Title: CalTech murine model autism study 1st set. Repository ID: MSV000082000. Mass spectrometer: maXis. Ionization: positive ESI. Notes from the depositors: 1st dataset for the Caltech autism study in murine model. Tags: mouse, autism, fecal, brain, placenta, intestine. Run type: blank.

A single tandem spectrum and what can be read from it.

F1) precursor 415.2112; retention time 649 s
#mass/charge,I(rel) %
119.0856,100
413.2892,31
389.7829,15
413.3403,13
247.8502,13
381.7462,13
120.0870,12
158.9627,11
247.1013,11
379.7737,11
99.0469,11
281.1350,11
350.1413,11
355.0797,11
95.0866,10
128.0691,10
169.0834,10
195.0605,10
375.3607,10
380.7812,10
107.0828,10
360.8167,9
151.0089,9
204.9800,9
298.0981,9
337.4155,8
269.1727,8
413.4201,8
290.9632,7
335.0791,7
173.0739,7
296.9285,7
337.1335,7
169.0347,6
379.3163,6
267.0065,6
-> Best ion formula, uncertain: C24H31O6+. Some main peaks are unassigned, so the spectrum may be mixed.
